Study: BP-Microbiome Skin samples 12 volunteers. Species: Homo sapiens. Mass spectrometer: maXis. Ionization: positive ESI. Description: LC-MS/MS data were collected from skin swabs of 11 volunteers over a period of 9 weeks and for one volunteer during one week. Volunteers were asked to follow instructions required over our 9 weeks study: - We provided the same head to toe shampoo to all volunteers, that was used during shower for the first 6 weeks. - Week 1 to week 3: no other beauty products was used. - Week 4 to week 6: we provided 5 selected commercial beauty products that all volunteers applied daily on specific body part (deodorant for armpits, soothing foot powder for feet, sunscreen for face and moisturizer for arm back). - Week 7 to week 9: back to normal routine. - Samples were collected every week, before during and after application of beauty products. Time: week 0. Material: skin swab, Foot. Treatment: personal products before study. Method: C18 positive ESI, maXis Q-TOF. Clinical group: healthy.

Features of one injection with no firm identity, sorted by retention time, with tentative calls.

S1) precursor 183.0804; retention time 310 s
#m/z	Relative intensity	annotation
75.940	2
97.965	2
102.980	2
104.985	2
105.033	56	C7H5O+ benzoyl
106.035	5
107.083	2
112.963	2
113.964	3
114.934	3
115.998	2
117.983	3
121.099	2
131.978	2
132.996	2
136.074	2
137.127	2
141.958	2
143.996	1
156.141	2
159.970	6
167.151	2
173.065	2
177.979	1
183.081	100	C13H11O+ (precursor)
ID: Likely Benzophenone, O=C(c1ccccc1)c1ccccc1 (C13H10O, [M+H]+). Class: Benzene and substituted derivatives. Estimated probability 0.90.
Candidates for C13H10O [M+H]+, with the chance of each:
- Benzophenone, O=C(c1ccccc1)c1ccccc1 (0.90)
- other (0.10)

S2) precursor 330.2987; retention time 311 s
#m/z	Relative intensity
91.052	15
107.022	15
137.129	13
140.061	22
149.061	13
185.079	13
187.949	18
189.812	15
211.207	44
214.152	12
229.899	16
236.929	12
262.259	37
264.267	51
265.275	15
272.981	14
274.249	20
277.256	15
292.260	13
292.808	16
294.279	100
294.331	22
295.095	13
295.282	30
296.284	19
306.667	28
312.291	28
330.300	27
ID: Tentative composition C19H40NO3+. This scan alone may not settle the call.

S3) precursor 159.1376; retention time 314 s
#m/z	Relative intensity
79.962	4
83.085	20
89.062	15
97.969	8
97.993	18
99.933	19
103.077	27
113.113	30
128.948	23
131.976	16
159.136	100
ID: Tentative composition C9H19O2+. Much of the strong signal is not assigned to this ion.

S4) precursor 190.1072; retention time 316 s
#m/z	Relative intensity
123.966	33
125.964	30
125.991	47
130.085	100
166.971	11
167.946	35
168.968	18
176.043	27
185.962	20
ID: Tentative composition C8H16NO4+. This scan alone may not settle the call.

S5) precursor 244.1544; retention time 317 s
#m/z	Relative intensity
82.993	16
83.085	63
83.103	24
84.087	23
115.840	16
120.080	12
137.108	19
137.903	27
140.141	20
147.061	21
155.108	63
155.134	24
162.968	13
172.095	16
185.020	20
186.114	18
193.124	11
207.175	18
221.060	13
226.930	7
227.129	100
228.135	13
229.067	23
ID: Tentative composition C12H22NO4+.

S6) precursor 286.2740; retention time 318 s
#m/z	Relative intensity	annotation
85.021	6
86.070	7
97.100	8
103.073	7
106.049	7
107.089	9
109.098	7
111.115	6	C8H15+
121.101	7	C9H13+
131.114	6
133.104	6
150.168	8
163.151	5
167.138	6
184.234	7
186.184	6	C11H24NO+
210.113	6
227.123	14
238.249	24
241.149	6
244.986	5
250.252	12	C17H32N+ (loss of 2 H2O)
251.258	7
264.088	8
268.226	7
268.264	100	C17H34NO+ (loss of H2O)
269.265	25
269.318	7
ID: Likely formula C17H35NO2 ([M+H]+, ion C17H36NO2+). Estimated probability 0.79.

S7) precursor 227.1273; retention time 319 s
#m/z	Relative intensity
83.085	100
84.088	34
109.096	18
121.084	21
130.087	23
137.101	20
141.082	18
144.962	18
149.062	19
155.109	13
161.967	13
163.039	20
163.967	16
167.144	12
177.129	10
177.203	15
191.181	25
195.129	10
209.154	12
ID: Tentative composition C12H19O4+. This scan alone may not settle the call. Much of the strong signal is not assigned to this ion.

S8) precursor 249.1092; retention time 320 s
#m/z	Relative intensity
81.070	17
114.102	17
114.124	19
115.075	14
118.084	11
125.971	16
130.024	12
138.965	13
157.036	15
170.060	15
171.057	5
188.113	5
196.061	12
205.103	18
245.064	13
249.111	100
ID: Tentative composition C12H18NaO4+. This ion alone may not settle the call.
